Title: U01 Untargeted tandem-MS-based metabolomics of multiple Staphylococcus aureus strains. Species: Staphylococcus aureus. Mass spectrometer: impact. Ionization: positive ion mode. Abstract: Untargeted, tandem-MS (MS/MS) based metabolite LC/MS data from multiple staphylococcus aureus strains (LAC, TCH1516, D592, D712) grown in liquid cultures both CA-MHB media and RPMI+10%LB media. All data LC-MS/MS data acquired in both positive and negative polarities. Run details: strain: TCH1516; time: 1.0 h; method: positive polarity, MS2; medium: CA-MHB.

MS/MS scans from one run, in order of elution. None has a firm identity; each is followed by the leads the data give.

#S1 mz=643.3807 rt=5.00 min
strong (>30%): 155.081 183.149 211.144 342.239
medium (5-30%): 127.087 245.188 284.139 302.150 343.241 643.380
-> [M+H]+ of C33H50N6O7; a weak lead is CCC(C)C(NC(=O)C1CCCN1C(=O)C(Cc1ccccc1)NC(=O)C1CCCN1C(=O)CN)C(=O)NC(CC(C)C)C(=O)O or something close to it. Class: Polypeptides.
Possible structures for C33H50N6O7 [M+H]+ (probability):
9% CCC(C)C(NC(=O)C(NC(=O)C1CCCN1C(=O)C(Cc1ccccc1)NC(=O)C1CCCN1C(=O)CN)C(C)CC)C(=O)O
3% CCC(C)C(NC(=O)C1CCCN1C(=O)C(Cc1ccccc1)NC(=O)C1CCCN1C(=O)CN)C(=O)NC(CC(C)C)C(=O)O
88% none of these
Peaks:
127.087 = C6H11N2O+
155.081 = C7H11N2O2+
183.149 = C10H19N2O+
211.144 = C11H19N2O2+
245.188 = C17H25O+
284.139 = C16H18N3O2+
643.380 = precursor

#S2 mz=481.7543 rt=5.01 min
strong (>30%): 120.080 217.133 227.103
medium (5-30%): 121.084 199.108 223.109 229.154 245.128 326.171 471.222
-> Fragments with one fitting formula: 120.080 C8H10N+. Often a marker: 120.080 (phenylalanine immonium); isomers are possible. Formula: undetermined. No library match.

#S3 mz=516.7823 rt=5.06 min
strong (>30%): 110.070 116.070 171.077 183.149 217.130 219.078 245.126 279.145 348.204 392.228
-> Fragments with one fitting formula: 116.070 C5H10NO2+. Formula: undetermined. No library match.

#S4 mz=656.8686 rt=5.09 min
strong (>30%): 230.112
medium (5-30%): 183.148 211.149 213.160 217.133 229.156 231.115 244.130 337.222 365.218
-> Formula: undetermined. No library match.

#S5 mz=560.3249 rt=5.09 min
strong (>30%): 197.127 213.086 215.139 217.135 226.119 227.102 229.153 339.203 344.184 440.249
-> Formula: undetermined. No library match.

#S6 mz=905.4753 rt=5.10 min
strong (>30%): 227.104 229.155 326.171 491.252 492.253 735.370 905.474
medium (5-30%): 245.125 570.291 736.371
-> Likely CC(NC(=O)C(N)C(C)C)C(=O)N1CCCC1C(=O)NC(Cc1ccccc1)C(=O)N1CCCC1C(=O)NC(CCC(=O)O)C(=O)NC(C(=O)NC(Cc1ccccc1)C(=O)O)C(C)C or a close isomer (C46H64N8O11, [M+H]+). Class: Carboxylic acids and derivatives.
Possible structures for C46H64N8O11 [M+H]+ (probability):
75% CC(NC(=O)C(N)C(C)C)C(=O)N1CCCC1C(=O)NC(Cc1ccccc1)C(=O)N1CCCC1C(=O)NC(CCC(=O)O)C(=O)NC(C(=O)NC(Cc1ccccc1)C(=O)O)C(C)C
25% none of these
Peaks:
229.155 = C11H21N2O3+
905.474 = precursor

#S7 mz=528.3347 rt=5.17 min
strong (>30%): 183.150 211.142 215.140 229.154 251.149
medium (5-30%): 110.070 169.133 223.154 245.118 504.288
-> Formula: undetermined. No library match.

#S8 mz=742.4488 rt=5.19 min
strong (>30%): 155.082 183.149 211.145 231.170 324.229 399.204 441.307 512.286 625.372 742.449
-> The ion is C38H60N7O8+. Class: Polypeptides.
Peaks:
155.082 = C7H11N2O2+
183.149 = C10H19N2O+
231.170 = C11H23N2O3+
512.286 = C27H38N5O5+
742.449 = precursor

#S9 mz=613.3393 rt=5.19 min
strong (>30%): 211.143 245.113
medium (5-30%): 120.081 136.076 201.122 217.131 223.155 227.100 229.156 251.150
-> Fragments with one fitting formula: 120.081 C8H10N+. Often a marker: 120.081 (phenylalanine immonium); isomers are possible. Formula: undetermined. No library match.

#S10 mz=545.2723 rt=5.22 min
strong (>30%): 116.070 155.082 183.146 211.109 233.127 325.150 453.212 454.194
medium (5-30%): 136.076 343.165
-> Fragments with one fitting formula: 116.070 C5H10NO2+. Formula: undetermined. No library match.

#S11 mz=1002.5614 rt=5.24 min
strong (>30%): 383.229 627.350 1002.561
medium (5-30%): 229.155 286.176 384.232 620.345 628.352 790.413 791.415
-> Likely formula C52H75N9O11 ([M+H]+, ion C52H76N9O11+).
Peaks:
229.155 = C11H21N2O3+
1002.561 = precursor

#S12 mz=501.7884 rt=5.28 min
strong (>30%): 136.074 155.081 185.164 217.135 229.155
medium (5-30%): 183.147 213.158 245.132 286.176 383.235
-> Formula: undetermined. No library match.

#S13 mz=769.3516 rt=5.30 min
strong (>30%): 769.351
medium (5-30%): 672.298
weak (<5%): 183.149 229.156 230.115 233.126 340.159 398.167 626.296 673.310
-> Likely formula C39H50N6O9 ([M+Na]+, ion C39H50N6NaO9+). Another ion of the same compound would help confirm this.
Peaks:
183.149 = C10H19N2O+
769.351 = precursor

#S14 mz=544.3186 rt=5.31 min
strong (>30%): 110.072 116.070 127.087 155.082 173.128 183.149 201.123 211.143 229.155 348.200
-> Fragments with one fitting formula: 116.070 C5H10NO2+. Formula: undetermined. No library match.

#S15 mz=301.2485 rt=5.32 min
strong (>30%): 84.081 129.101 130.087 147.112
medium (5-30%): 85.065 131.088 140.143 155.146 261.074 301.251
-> Tentatively Lys-C10:0, CCCCCCCCCC(=O)NC(CCCCN)C(=O)O (C16H32N2O3, [M+H]+). Class: Carboxylic acids and derivatives.
Possible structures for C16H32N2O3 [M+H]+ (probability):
56% Lys-C10:0, CCCCCCCCCC(=O)NC(CCCCN)C(=O)O
44% none of these
Peaks:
84.081 = C5H10N+
85.065 = C5H9O+
129.101 = C6H13N2O+
130.087 = C6H12NO2+
140.143 = C9H18N+
147.112 = C6H15N2O2+

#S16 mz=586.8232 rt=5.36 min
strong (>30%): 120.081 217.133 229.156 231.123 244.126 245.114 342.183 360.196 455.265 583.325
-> Fragments with one fitting formula: 120.081 C8H10N+. Often a marker: 120.081 (phenylalanine immonium); isomers are possible. Formula: undetermined. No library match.

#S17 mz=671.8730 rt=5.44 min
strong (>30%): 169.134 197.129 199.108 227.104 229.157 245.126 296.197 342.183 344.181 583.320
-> Fragments with one fitting formula: 169.134 C9H17N2O+. Formula: undetermined. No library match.

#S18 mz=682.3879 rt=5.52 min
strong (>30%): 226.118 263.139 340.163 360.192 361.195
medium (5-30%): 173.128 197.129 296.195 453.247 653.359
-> Formula: undetermined. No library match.

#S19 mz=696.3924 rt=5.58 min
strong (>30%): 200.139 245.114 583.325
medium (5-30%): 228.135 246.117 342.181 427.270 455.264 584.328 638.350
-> Formula: undetermined. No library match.

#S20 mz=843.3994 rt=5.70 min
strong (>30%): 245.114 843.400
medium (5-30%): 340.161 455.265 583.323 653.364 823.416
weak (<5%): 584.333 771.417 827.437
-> Likely formula C41H56N8O10 ([M+Na]+, ion C41H56N8NaO10+). Another ion of the same compound would help confirm this.

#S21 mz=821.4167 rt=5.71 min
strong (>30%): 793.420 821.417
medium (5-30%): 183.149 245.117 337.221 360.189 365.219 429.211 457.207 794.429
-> Likely formula C41H56N8O10 ([M+H]+, ion C41H57N8O10+).
Peaks:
183.149 = C10H19N2O+
245.117 = C15H17O3+
793.420 = C40H57N8O9+ (CO lost)
821.417 = precursor

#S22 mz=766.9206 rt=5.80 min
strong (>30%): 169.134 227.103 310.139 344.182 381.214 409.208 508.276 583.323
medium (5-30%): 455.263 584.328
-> Fragments with one fitting formula: 169.134 C9H17N2O+. Formula: undetermined. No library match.

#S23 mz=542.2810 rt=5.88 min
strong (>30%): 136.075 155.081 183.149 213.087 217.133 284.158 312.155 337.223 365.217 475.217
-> Formula: undetermined. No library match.

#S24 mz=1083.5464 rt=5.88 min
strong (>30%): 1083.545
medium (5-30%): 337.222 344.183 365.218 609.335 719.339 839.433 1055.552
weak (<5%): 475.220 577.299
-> Precursor loses CO to 1055.552. Formula: undetermined. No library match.

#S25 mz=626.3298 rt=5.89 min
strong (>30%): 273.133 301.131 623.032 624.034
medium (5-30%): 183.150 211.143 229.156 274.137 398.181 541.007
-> Likely formula C31H43N7O7 ([M+H]+, ion C31H44N7O7+).
Peaks:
183.150 = C10H19N2O+
211.143 = C11H19N2O2+
301.131 = C20H17N2O+
398.181 = C20H24N5O4+

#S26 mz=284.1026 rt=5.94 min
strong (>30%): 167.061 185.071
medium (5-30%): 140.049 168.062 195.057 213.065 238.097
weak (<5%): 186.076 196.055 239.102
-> Tentatively 2-(9H-pyrido[3,4-b]indole-3-carbonylamino)propanoic acid, CC(NC(=O)c1cc2c(cn1)[nH]c1ccccc12)C(=O)O (C15H13N3O3, [M+H]+). Class: Indoles and derivatives.
Possible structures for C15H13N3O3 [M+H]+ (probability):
51% 2-(9H-pyrido[3,4-b]indole-3-carbonylamino)propanoic acid, CC(NC(=O)c1cc2c(cn1)[nH]c1ccccc12)C(=O)O
8% CC(NC(=O)c1nccc2c1[nH]c1ccccc12)C(=O)O (in silico)
41% none of these
Peaks:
140.049 = C10H6N+
167.061 = C11H7N2+
185.071 = C11H9N2O+ (C4H5NO2 lost)
213.065 = C12H9N2O2+ (C3H5NO lost)
238.097 = C14H12N3O+ (CH2O2 lost)

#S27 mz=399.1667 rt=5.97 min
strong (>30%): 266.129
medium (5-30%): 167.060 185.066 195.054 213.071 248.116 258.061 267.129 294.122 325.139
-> Likely formula C20H22N4O5 ([M+H]+, ion C20H23N4O5+). This scan alone may not settle the call.
Possible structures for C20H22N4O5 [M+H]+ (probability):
18% CC(C)C(NC(=O)c1cc2c(cn1)[nH]c1ccccc12)C(=O)NC(CO)C(=O)O (in silico)
82% none of these
Peaks:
167.060 = C11H7N2+
185.066 = C6H9N4O3+
195.054 = C12H7N2O+
248.116 = C16H14N3+
294.122 = C17H16N3O2+

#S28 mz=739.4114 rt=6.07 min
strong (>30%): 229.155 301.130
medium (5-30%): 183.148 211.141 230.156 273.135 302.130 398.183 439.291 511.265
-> Likely formula C37H54N8O8 ([M+H]+, ion C37H55N8O8+). Class: Carboxylic acids and derivatives.
Peaks:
183.148 = C10H19N2O+
229.155 = C11H21N2O3+

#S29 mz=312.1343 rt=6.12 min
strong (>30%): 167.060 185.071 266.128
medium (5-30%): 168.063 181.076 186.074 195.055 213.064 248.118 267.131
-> Tentatively CC(C)C(NC(=O)c1cc2c(cn1)[nH]c1ccccc12)C(=O)O (C17H17N3O3, [M+H]+).
Possible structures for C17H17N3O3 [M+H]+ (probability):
58% CC(C)C(NC(=O)c1cc2c(cn1)[nH]c1ccccc12)C(=O)O
5% CC(C)C(NC(=O)c1nccc2c1[nH]c1ccccc12)C(=O)O (in silico)
37% none of these
Peaks:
167.060 = C11H7N2+
181.076 = C12H9N2+
185.071 = C11H9N2O+
195.055 = C12H7N2O+
213.064 = C12H9N2O2+ (C5H9NO lost)
248.118 = C16H14N3+ (CH2O2 + H2O lost)
266.128 = C16H16N3O+ (CH2O2 lost)

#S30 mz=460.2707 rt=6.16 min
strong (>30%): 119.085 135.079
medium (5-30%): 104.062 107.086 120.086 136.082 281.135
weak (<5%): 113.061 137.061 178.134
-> The ion is C26H38NO6+. This scan alone may not settle the call.
Peaks:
107.086 = C8H11+
119.085 = C9H11+
135.079 = C9H11O+
281.135 = C15H21O5+
